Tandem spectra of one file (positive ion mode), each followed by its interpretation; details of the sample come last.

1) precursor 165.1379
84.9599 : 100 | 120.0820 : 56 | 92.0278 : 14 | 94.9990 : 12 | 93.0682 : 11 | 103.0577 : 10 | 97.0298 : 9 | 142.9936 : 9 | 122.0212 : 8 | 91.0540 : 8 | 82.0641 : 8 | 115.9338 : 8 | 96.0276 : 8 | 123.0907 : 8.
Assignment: Low-mass fragments fit 91.0540 C7H7+. Formula: undetermined. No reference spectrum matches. RT 4.4 min.

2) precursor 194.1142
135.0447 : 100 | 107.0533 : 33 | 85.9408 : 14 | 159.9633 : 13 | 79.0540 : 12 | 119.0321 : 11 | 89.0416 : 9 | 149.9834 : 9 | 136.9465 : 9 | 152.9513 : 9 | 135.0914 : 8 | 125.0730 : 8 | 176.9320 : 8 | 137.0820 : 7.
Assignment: Low-mass fragments fit 135.0914 C8H11N2+. Formula: undetermined. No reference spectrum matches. RT 4.5 min.

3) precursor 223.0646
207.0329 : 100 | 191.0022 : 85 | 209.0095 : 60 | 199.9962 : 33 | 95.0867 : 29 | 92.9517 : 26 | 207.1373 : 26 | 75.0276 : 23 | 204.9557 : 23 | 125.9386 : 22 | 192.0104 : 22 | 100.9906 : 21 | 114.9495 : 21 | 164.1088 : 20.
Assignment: Likely formula C9H18S3 ([M+H]+, ion C9H19S3+). Some main peaks are unassigned, so the spectrum may be mixed. RT 4.5 min.

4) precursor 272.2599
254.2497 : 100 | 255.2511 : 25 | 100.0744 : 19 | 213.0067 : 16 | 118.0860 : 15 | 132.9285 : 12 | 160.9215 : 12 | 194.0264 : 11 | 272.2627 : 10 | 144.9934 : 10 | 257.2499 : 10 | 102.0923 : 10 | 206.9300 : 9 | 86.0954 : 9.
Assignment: Composition C16H34NO2+; not identified further. This scan alone may not settle the call. RT 4.5 min.

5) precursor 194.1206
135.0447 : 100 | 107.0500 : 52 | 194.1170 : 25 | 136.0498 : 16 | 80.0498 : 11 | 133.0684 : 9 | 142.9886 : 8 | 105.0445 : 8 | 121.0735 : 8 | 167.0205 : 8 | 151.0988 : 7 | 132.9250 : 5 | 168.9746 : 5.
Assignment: Formula: undetermined. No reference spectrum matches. RT 4.6 min.

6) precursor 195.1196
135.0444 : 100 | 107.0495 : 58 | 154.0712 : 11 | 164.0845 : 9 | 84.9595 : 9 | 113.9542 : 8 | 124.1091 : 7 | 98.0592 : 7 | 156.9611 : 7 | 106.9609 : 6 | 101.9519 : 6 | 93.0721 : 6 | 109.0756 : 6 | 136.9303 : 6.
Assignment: Formula: undetermined. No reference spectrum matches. RT 4.6 min.

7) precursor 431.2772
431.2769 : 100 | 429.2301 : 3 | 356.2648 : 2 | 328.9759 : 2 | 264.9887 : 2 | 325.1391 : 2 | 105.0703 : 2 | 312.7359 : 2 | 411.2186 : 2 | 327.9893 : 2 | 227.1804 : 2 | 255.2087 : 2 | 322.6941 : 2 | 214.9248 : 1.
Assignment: Composition C24H40NaO5+; not identified further. This scan alone may not settle the call. RT 4.8 min.

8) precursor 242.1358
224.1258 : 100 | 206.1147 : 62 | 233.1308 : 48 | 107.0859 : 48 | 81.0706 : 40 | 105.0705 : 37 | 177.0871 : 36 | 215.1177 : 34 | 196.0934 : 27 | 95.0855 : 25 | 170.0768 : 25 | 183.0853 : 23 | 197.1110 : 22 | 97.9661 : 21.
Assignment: Precursor loses H2O to 224.1258, 2 H2O to 206.1147, C2H6O to 196.0934. Formula: undetermined. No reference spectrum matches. RT 4.9 min.

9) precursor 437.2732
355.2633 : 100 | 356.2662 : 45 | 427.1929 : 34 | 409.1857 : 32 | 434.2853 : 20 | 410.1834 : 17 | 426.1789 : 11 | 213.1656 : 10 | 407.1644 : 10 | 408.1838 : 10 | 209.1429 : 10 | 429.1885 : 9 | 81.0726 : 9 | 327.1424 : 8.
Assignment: Best ion formula, uncertain: C25H41O4S+. This scan alone may not settle the call. Some main peaks are unassigned, so the spectrum may be mixed. RT 4.9 min.

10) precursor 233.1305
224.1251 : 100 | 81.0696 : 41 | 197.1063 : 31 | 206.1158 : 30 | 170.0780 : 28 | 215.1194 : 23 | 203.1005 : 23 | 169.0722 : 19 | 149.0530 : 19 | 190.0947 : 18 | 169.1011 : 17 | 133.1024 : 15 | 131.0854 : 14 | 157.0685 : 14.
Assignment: Precursor loses H2O to 215.1194. Low-mass fragments fit 169.1011 C13H13+, 131.0854 C10H11+, 81.0696 C6H9+. Formula: undetermined. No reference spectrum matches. RT 4.9 min.

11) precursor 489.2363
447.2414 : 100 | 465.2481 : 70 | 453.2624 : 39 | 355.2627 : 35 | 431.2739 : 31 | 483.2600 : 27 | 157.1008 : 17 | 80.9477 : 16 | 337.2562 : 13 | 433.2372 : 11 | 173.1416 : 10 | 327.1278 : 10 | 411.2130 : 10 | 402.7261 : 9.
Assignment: Low-mass fragments fit 157.1008 C12H13+. Formula: undetermined. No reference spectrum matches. RT 4.9 min.

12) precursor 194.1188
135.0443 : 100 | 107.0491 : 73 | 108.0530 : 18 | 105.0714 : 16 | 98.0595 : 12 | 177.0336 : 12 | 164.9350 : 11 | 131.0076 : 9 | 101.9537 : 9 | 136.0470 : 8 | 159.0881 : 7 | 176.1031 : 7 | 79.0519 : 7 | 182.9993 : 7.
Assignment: Likely formula C11H15NO2 ([M+H]+, ion C11H16NO2+). This scan alone may not settle the call. RT 5.0 min.
Assigned peaks: 135.0443 = C8H7O2+ loss of C3H9N; 107.0491 = C7H7O+ loss of C4H9NO; 98.0595 = C5H8NO+ loss of C6H8O

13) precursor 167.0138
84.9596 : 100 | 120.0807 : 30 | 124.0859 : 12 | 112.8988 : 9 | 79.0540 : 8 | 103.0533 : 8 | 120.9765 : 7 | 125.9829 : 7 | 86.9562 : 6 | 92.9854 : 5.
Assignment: Reads as inorganic or metal-containing ion. This scan alone may not settle the call. RT 5.1 min.

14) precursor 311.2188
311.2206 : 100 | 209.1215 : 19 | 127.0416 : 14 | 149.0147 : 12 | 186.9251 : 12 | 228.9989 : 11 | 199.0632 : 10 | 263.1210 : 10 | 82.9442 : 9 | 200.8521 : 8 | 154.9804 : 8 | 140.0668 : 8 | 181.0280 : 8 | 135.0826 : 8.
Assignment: Best ion formula, uncertain: C16H32NaO4+. This ion alone may not settle the call. RT 5.2 min.

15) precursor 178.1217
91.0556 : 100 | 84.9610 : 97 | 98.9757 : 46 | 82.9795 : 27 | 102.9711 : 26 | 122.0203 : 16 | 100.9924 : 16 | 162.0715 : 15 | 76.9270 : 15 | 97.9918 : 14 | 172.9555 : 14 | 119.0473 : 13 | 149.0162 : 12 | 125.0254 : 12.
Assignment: Best ion formula, uncertain: C11H16NO+. This scan alone may not settle the call. Some main peaks are unassigned, so the spectrum may be mixed. RT 5.2 min.

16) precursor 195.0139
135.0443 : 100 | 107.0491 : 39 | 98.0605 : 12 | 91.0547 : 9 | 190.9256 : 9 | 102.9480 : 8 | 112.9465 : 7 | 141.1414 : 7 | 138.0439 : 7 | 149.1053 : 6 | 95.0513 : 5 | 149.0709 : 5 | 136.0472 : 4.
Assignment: Formula: undetermined. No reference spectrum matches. RT 5.3 min.

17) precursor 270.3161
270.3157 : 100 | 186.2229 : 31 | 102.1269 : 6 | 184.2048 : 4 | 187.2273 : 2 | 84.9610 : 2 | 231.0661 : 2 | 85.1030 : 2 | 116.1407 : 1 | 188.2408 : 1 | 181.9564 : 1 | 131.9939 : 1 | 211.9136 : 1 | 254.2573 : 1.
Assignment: Composition C18H40N+; not identified further. This scan alone may not settle the call. RT 5.4 min.
Assigned peaks: 270.3157 = C18H40N+ (precursor); 186.2229 = C12H28N+ loss of C6H12; 102.1269 = C6H16N+

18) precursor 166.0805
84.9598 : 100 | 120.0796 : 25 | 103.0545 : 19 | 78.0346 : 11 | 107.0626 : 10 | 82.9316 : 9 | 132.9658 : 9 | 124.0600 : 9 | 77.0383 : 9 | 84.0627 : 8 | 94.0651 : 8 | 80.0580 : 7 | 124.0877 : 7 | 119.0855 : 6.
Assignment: Low-mass fragments fit 119.0855 C9H11+. Formula: undetermined. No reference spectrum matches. RT 5.4 min.

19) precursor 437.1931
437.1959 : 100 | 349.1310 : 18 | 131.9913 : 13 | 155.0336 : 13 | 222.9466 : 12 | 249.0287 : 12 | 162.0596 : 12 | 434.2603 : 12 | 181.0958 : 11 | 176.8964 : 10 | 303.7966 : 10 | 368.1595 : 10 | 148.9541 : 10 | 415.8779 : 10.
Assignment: Best ion formula, uncertain: C24H30NaO6+. This scan alone may not settle the call. RT 5.5 min.

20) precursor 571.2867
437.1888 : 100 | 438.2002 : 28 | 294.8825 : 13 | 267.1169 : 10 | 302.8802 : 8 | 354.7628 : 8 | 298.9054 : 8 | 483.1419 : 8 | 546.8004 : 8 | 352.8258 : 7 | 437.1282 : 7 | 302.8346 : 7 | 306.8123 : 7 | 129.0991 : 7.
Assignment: Best ion formula, uncertain: C32H43O9+. This scan alone may not settle the call. Some main peaks are unassigned, so the spectrum may be mixed. RT 5.5 min.

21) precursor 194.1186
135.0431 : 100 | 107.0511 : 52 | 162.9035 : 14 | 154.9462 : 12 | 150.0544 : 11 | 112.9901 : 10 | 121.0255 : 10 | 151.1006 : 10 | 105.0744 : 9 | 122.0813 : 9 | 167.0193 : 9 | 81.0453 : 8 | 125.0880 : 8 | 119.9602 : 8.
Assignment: Composition C11H16NO2+; not identified further. This scan alone may not settle the call. RT 5.6 min.

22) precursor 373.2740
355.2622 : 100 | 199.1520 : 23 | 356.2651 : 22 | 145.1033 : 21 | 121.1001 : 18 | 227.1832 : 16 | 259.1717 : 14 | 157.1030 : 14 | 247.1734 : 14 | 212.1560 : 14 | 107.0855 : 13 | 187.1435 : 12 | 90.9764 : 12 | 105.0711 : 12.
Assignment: Composition C24H37O3+; not identified further. RT 5.6 min.

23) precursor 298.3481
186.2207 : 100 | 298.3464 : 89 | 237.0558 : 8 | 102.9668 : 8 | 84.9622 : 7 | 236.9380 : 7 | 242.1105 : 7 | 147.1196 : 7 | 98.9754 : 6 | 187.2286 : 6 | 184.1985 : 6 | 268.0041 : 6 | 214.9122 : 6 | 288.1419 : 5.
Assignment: Composition C20H44N+; not identified further. Likely class: Organonitrogen compounds. This scan alone may not settle the call. RT 5.8 min.
Assigned peaks: 298.3464 = C20H44N+ (precursor); 186.2207 = C12H28N+

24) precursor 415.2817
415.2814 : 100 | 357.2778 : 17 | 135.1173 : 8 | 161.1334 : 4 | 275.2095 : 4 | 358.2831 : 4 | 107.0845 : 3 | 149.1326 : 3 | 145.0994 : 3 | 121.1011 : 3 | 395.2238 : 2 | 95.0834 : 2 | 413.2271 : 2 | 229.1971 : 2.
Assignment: Tentatively ChenoDeoxyCholic acid, CC(CCC(=O)O)C1CCC2C3C(O)CC4CC(O)CCC4(C)C3CCC12C or a related isomer (C24H40O4, [M+Na]+). Likely class: Steroids and steroid derivatives. RT 5.9 min.
Candidates for C24H40O4 [M+Na]+, with the chance of each: Deoxycholic acid, CC(CCC(=O)O)C1CCC2C3CCC4CC(O)CCC4(C)C3CC(O)C12C: 10%; ChenoDeoxyCholic acid, CC(CCC(=O)O)C1CCC2C3C(O)CC4CC(O)CCC4(C)C3CCC12C: 6%; CC(CCC(=O)O)C1CCC2C3C(O)C(O)C4CCCCC4(C)C3CCC12C: 4%; CC(CCC(=O)O)C1CC(O)C2C3CCC4CC(O)CCC4(C)C3CCC12C: 3%; not listed: 77%
Assigned peaks: 415.2814 = C24H40NaO4+ (precursor); 161.1334 = C12H17+; 149.1326 = C11H17+; 135.1173 = C10H15+; 121.1011 = C9H13+

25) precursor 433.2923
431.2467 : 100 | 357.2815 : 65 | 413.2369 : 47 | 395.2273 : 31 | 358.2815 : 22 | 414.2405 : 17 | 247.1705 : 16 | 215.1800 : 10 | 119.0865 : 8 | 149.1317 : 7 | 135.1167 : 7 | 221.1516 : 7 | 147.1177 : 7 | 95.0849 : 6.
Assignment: Composition C24H42NaO5+; not identified further. This ion alone may not settle the call. Some main peaks are unassigned, so the spectrum may be mixed. RT 5.9 min.

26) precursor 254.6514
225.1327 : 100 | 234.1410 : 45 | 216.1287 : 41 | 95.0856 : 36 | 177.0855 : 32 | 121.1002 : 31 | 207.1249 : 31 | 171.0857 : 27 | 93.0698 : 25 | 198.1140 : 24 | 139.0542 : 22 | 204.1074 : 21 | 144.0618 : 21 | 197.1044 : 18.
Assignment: Formula: undetermined. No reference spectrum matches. RT 6.0 min.

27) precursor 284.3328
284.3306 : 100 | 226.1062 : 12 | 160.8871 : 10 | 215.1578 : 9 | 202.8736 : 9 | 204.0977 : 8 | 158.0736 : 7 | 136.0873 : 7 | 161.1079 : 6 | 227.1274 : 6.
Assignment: Best ion formula, uncertain: C19H42N+. This scan alone may not settle the call. RT 6.1 min.

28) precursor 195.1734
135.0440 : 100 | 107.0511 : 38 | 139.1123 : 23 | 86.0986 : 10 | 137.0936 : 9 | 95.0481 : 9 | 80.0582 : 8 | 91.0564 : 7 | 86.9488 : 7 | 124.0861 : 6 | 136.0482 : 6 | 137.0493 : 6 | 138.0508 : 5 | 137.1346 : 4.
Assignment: Composition C13H23O+; not identified further. This scan alone may not settle the call. Some main peaks are unassigned, so the spectrum may be mixed. RT 6.2 min.

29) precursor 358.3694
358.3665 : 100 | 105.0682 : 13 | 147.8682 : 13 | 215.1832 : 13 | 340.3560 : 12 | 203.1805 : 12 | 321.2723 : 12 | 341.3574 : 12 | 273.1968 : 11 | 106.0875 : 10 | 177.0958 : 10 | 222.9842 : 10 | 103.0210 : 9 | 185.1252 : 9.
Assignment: Best ion formula, uncertain: C22H48NO2+. RT 6.2 min.

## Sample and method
Source: Gardnerella vaginalis
MS platform: maXis
Material: bacterial culture
Method: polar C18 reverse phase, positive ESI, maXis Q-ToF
Extract: methanol
Time: 72 h anaerobic incubation
Medium: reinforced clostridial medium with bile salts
Strain: Gardnerella vaginalis JCP8017B
Study: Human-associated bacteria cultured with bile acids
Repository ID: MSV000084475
